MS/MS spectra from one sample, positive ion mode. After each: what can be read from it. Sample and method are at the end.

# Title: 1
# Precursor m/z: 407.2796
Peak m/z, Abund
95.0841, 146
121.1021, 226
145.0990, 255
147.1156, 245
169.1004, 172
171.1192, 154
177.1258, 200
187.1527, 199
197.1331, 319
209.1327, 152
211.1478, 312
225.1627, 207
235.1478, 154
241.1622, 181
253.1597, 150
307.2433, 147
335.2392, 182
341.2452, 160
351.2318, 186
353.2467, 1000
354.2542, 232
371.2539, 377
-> C24H39O5+; most likely C24H38O5 as [M+H]+. No structure assigned. It comes off at 256 s.

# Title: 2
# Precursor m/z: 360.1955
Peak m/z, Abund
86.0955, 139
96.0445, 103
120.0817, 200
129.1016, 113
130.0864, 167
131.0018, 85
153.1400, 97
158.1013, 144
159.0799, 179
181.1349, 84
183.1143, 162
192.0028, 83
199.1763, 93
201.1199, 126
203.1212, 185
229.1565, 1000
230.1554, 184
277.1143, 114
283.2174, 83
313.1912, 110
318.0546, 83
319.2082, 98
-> Small ions: 129.1016 C6H13N2O+, 96.0445 C5H6NO+. No formula scored well. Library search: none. It comes off at 200 s.

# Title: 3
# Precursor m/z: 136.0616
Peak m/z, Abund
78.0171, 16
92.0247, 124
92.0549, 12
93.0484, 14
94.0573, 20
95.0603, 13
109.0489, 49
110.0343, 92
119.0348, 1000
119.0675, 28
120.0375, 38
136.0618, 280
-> Composition C5H6N5+; not identified further. A better scan would help confirm this. Confidence 0.98. It comes off at 17 s.
Peak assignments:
  92.0247 C4H2N3+ (CH4N2 lost)
  119.0348 C5H3N4+ (NH3 lost)
  136.0618 C5H6N5+ (precursor)

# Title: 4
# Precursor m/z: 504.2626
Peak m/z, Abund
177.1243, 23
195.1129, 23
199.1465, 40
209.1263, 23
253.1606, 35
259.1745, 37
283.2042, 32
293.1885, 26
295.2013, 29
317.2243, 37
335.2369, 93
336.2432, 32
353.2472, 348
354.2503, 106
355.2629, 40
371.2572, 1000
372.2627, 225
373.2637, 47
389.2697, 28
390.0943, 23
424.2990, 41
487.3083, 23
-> Composition C24H42NO8S+; not identified further. A better scan would help confirm this. Much of the strong signal is not assigned to this ion. It comes off at 272 s.

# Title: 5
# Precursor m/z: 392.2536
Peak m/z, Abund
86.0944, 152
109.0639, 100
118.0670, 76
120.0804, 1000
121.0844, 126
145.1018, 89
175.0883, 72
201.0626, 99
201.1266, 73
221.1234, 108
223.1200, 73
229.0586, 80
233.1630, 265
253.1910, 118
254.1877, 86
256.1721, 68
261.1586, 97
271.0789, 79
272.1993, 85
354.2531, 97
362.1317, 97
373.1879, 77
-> Tentative composition C21H34N3O4+. A better scan would help confirm this. Confidence 0.78. It comes off at 227 s.
Peak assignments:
  109.0639 C7H9O+
  120.0804 C8H10N+
  201.1266 C14H17O+
  253.1910 C14H25N2O2+
  261.1586 C15H21N2O2+
  272.1993 C18H26NO+
Candidates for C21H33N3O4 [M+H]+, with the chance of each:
  Ile-Phe-Leu, CCC(C)C(N)C(=O)NC(Cc1ccccc1)C(=O)NC(CC(C)C)C(=O)O, p=5%
  Phe-Leu-Leu, CC(C)CC(NC(=O)C(CC(C)C)NC(=O)C(N)Cc1ccccc1)C(=O)O, p=5%
  Phe-Leu-Ile, CCC(C)C(NC(=O)C(CC(C)C)NC(=O)C(N)Cc1ccccc1)C(=O)O, p=4%
  Phe-Ile-Ile, CCC(C)C(NC(=O)C(NC(=O)C(N)Cc1ccccc1)C(C)CC)C(=O)O, p=3%
  not listed, p=83%

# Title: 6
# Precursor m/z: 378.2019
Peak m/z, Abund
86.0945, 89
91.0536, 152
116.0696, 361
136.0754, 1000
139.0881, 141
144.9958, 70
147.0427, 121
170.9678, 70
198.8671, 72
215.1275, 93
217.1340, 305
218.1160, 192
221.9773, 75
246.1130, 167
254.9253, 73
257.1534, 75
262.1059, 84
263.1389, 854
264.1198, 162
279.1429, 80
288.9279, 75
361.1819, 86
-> Tentative composition C19H28N3O5+. Confidence 0.57. It comes off at 96 s.
Peak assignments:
  91.0536 C7H7+
  116.0696 C5H10NO2+
  136.0754 C8H10NO+
  147.0427 C9H7O2+
  215.1275 C11H19O4+
  218.1160 C13H16NO2+
  257.1534 C17H21O2+
  262.1059 C14H16NO4+
  263.1389 C14H19N2O3+
Candidates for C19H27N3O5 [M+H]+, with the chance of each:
  Tyr-Val-Pro, CC(C)C(NC(=O)C(N)Cc1ccc(O)cc1)C(=O)N1CCCC1C(=O)O, p=23%
  Val-Tyr-Pro, CC(C)C(N)C(=O)NC(Cc1ccc(O)cc1)C(=O)N1CCCC1C(=O)O, p=14%
  not listed, p=63%

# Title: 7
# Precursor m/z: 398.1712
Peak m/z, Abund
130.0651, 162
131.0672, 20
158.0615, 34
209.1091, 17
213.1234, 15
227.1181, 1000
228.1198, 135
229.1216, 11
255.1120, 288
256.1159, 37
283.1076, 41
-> C21H24N3O5+; most likely C21H23N3O5 as [M+H]+. No structure assigned. Confidence 0.83. It comes off at 223 s.
Peak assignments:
  130.0651 C9H8N+
  227.1181 C14H15N2O+
  255.1120 C15H15N2O2+
  283.1076 C16H15N2O3+
Candidates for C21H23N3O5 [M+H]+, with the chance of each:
  O=C(Cc1c[nH]c2ccccc12)C(=O)N1CCCC1C(=O)N1CCCC1C(=O)O (in silico), p=21%
  not listed, p=79%

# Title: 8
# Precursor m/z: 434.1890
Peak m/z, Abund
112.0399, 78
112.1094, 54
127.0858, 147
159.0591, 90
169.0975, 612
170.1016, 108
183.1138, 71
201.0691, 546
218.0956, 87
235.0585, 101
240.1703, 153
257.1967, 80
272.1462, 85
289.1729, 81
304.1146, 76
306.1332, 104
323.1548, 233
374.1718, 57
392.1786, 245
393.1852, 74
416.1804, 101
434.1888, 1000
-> C17H32N5O4S2+; most likely C17H31N5O4S2 as [M+H]+. No structure assigned. Confidence 0.83. It comes off at 25 s.
Peak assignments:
  112.0399 C5H6NO2+
  127.0858 C6H11N2O+
  159.0591 C6H11N2OS+
  169.0975 C8H13N2O2+
  235.0585 C10H9N3O4+•
  240.1703 C12H22N3O2+
  257.1967 C12H25N4O2+
  272.1462 C11H20N4O4+•
  304.1146 C12H22N3O2S2+
  434.1888 C17H32N5O4S2+ (precursor)

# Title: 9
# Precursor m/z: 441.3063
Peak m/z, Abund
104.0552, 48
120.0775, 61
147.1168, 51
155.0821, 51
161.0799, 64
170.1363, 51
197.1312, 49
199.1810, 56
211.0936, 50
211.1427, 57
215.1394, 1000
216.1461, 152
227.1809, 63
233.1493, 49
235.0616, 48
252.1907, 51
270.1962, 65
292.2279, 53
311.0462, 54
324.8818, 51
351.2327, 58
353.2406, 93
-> Tentative composition C22H41N4O5+. A better scan would help confirm this. It comes off at 240 s.

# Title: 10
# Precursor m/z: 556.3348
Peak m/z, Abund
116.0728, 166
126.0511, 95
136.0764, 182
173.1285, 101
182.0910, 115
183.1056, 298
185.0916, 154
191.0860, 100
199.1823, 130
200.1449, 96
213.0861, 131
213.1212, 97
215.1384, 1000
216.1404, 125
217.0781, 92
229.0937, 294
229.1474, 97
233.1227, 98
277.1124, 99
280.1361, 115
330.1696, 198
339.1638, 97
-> C26H46N5O8+; most likely C26H45N5O8 as [M+H]+. No structure assigned. Class: Polypeptides. A better scan would help confirm this. Confidence 0.90. It comes off at 191 s.
Peak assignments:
  173.1285 C8H17N2O2+
  182.0910 C8H12N3O2+
  185.0916 C8H13N2O3+
  213.0861 C9H13N2O4+
  215.1384 C10H19N2O3+
  229.0937 C10H15NO5+•
  277.1124 C9H17N4O6+
Candidates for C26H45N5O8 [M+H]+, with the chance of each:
  CCC(C)C(N)C(=O)NC(C(=O)NC(CC(=O)O)C(=O)N1CCCC1C(=O)NC(C(=O)O)C(C)C)C(C)CC (in silico), p=6%
  CCC(C)C(NC(=O)C(N)CC(C)C)C(=O)NC(CC(=O)O)C(=O)N1CCCC1C(=O)NC(C(=O)O)C(C)C (in silico), p=3%
  CC(C)CC(N)C(=O)NC(CC(C)C)C(=O)NC(CC(=O)O)C(=O)N1CCCC1C(=O)NC(C(=O)O)C(C)C (in silico), p=3%
  not listed, p=88%

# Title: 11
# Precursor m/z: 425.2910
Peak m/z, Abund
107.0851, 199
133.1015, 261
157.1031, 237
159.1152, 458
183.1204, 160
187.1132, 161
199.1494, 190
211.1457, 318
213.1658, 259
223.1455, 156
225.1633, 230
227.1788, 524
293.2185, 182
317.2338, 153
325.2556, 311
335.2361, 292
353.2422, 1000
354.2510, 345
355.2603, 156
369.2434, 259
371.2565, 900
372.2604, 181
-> Composition C24H41O6+; not identified further. A better scan would help confirm this. It comes off at 269 s.

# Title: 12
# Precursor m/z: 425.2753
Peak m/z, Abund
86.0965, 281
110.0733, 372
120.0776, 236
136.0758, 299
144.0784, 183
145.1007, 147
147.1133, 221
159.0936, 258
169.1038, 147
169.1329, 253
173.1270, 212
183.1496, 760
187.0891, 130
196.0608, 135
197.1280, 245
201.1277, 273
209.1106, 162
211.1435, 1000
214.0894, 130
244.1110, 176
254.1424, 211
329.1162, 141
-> C21H37N4O5+; most likely C21H36N4O5 as [M+H]+. No structure assigned. A better scan would help confirm this. Confidence 0.93. It comes off at 197 s.
Peak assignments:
  86.0965 C5H12N+
  136.0758 C8H10NO+
  145.1007 C11H13+
  147.1133 C6H15N2O2+
  169.1329 C9H17N2O+
  173.1270 C8H17N2O2+
  183.1496 C10H19N2O+
  197.1280 C10H17N2O2+
  201.1277 C14H17O+
  211.1435 C11H19N2O2+
Candidates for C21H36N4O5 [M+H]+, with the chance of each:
  CC(C)CC(N)C(=O)N1CCCC1C(=O)NC(C(=O)N1CCCC1C(=O)O)C(C)C (in silico), p=13%
  CCC(C)C(N)C(=O)N1CCCC1C(=O)NC(C(=O)N1CCCC1C(=O)O)C(C)C (in silico), p=4%
  not listed, p=83%

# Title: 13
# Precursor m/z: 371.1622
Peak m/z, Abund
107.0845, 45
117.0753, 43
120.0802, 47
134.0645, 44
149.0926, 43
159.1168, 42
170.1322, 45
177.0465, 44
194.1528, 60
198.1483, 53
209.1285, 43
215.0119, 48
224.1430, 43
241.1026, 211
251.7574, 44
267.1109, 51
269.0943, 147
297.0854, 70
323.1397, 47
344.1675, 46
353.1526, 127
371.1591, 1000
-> Small ions: 159.1168 C12H15+, 120.0802 C8H10N+. No formula scored well. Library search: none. It comes off at 218 s.

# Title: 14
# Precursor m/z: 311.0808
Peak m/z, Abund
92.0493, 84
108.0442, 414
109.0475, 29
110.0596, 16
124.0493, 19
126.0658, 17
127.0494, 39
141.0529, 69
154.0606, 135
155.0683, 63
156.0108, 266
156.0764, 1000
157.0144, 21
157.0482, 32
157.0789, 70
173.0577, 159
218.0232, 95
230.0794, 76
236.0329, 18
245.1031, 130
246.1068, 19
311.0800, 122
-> [M+H]+ of C12H14N4O4S, probably Sulfadimethoxine, COc1cc(NS(=O)(=O)c2ccc(N)cc2)nc(OC)n1. Class: Benzene and substituted derivatives. Confidence 0.79. It comes off at 230 s.
Peak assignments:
  92.0493 C6H6N+
  108.0442 C6H6NO+
  154.0606 C6H8N3O2+
  156.0108 C6H6NO2S+
  156.0764 C6H10N3O2+
  173.0577 C9H7N3O+•
  218.0232 C6H8N3O4S+ (C6H7N lost)
  245.1031 C12H13N4O2+ (H2O2S lost)
  311.0800 C12H15N4O4S+ (precursor)
Candidates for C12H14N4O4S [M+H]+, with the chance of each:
  Sulfadimethoxine, COc1cc(NS(=O)(=O)c2ccc(N)cc2)nc(OC)n1, p=79%
  sulphamoprine, COc1cc(OC)nc(NS(=O)(=O)c2ccc(N)cc2)n1, p=9%
  Sulfadoxine, COc1ncnc(NS(=O)(=O)c2ccc(N)cc2)c1OC, p=5%
  not listed, p=7%

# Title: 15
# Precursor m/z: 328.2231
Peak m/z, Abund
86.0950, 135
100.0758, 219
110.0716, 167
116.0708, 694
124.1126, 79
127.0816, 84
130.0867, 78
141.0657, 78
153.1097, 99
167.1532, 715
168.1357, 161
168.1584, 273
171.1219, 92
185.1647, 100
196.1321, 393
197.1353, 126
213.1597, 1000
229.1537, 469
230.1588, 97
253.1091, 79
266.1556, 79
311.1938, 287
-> C16H30N3O4+; most likely C16H29N3O4 as [M+H]+. No structure assigned. Confidence 0.76. It comes off at 166 s.
Peak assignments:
  100.0758 C5H10NO+
  110.0716 C5H8N3+
  116.0708 C5H10NO2+
  124.1126 C8H14N+
  130.0867 C6H12NO2+
  141.0657 C6H9N2O2+
  167.1532 C10H19N2+
  185.1647 C10H21N2O+
  196.1321 C11H18NO2+
  213.1597 C11H21N2O2+
  229.1537 C11H21N2O3+ (C5H9NO lost)

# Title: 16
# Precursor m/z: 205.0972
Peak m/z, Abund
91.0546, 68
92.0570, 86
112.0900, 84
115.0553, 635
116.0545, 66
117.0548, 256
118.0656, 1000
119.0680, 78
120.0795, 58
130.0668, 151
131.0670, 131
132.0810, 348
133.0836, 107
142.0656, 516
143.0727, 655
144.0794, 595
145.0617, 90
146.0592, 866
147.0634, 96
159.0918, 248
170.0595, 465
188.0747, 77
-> Composition C11H13N2O2+; not identified further. A better scan would help confirm this. Confidence 0.90. It comes off at 48 s.
Peak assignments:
  91.0546 C7H7+
  118.0656 C8H8N+ (C3H5NO2 lost)
  120.0795 C8H10N+ (C3H3NO2 lost)
  132.0810 C9H10N+ (C2H3NO2 lost)
  142.0656 C10H8N+ (CH5NO2 lost)
  143.0727 C10H9N+•
  144.0794 C10H10N+ (CH3NO2 lost)
  146.0592 C9H8NO+ (C2H5NO lost)
  159.0918 C10H11N2+ (CH2O2 lost)
  170.0595 C11H8NO+ (H2O + NH3 lost)
Candidates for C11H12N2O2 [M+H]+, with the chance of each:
  Tryptophan, NC(Cc1c[nH]c2ccccc12)C(=O)O, p=19%
  not listed, p=81%

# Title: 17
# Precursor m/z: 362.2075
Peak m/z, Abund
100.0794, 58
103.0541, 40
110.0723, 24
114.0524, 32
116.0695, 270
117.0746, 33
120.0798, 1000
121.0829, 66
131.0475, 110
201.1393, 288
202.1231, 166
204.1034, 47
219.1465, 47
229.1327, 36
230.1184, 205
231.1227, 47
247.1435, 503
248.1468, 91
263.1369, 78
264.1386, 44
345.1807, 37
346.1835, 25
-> [M+H]+ of C19H27N3O4; a weak lead is Val-Phe-Pro, CC(C)C(N)C(=O)NC(Cc1ccccc1)C(=O)N1CCCC1C(=O)O or something close to it. Class: Carboxylic acids and derivatives. Confidence 0.52. It comes off at 174 s.
Peak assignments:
  116.0695 C5H10NO2+
  120.0798 C8H10N+
  131.0475 C7H5N3+•
  247.1435 C14H19N2O2+
Candidates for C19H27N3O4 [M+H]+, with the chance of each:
  Val-Phe-Pro, CC(C)C(N)C(=O)NC(Cc1ccccc1)C(=O)N1CCCC1C(=O)O, p=7%
  Phe-Val-Pro, CC(C)C(NC(=O)C(N)Cc1ccccc1)C(=O)N1CCCC1C(=O)O, p=5%
  not listed, p=88%

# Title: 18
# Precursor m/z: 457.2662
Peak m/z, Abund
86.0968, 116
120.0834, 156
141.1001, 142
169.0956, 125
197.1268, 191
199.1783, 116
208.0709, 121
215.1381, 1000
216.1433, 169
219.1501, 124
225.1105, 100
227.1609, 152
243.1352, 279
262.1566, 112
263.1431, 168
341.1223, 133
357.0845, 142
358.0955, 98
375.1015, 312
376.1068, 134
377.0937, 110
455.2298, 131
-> Tentative composition C21H37N4O7+. A better scan would help confirm this. Confidence 0.76. It comes off at 207 s.
Peak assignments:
  86.0968 C5H12N+
  169.0956 C8H13N2O2+
  197.1268 C10H17N2O2+
  208.0709 C9H10N3O3+
  215.1381 C10H19N2O3+
  225.1105 C12H17O4+
  243.1352 C14H17N3O+•
  263.1431 C19H19O+

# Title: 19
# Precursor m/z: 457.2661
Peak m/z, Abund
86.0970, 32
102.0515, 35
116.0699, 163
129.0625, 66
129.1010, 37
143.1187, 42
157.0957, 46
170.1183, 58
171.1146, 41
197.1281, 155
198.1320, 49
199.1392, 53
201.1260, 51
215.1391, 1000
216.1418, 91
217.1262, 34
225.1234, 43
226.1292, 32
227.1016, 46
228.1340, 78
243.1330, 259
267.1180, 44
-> C21H37N4O7+; most likely C21H36N4O7 as [M+H]+. No structure assigned. Class: Carboxylic acids and derivatives. Confidence 0.86. It comes off at 186 s.
Peak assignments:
  116.0699 C5H10NO2+
  157.0957 C7H13N2O2+
  197.1281 C10H17N2O2+
  201.1260 C14H17O+
  215.1391 C10H19N2O3+
  225.1234 C11H17N2O3+
  227.1016 C10H15N2O4+
  228.1340 C10H18N3O3+
  243.1330 C11H19N2O4+
  267.1180 C9H19N2O7+
Candidates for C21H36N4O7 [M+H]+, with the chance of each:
  CCC(C)C(NC(=O)C(N)CCC(=O)O)C(=O)NC(C(=O)N1CCCC1C(=O)O)C(C)C (in silico), p=8%
  CC(C)CC(NC(=O)C(N)CCC(=O)O)C(=O)NC(C(=O)N1CCCC1C(=O)O)C(C)C (in silico), p=6%
  not listed, p=86%

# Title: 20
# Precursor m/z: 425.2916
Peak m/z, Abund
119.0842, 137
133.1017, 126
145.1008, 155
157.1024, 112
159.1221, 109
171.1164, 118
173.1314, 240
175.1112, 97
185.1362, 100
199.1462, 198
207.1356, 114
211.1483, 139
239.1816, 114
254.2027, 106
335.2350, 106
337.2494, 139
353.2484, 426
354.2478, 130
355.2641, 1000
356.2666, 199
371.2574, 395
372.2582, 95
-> Small ions: 171.1164 C13H15+, 145.1008 C11H13+. No formula scored well. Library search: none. It comes off at 274 s.

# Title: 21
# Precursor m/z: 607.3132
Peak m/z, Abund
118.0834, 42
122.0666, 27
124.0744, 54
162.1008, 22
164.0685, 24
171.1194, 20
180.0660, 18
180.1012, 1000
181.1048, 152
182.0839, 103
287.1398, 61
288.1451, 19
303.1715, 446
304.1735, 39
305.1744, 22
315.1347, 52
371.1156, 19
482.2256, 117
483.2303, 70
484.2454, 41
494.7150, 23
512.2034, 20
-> C33H43N4O7+; most likely C33H42N4O7 as [M+H]+. No structure assigned. Class: Tetrapyrroles and derivatives. Confidence 0.86. It comes off at 271 s.
Peak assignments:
  124.0744 C7H10NO+
  180.1012 C10H14NO2+
  182.0839 C12H10N2+•
  303.1715 C20H21N3+•

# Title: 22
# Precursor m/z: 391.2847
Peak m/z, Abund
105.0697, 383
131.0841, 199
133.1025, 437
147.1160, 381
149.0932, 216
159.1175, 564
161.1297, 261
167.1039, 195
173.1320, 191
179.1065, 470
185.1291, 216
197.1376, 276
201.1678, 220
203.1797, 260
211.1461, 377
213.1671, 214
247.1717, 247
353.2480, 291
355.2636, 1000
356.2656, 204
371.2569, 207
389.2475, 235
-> Tentative composition C24H39O4+. It comes off at 264 s.

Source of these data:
Organism: Mus musculus
Mass spectrometer: impact
Study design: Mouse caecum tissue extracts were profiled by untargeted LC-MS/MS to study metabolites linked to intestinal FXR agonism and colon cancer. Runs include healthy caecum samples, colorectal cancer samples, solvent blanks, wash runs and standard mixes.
This injection: method: C18 RP-UHPLC, Bruker Maxis Impact, positive ESI; health: healthy; extract: methanol-water (1:1); material: caecum tissue
Title: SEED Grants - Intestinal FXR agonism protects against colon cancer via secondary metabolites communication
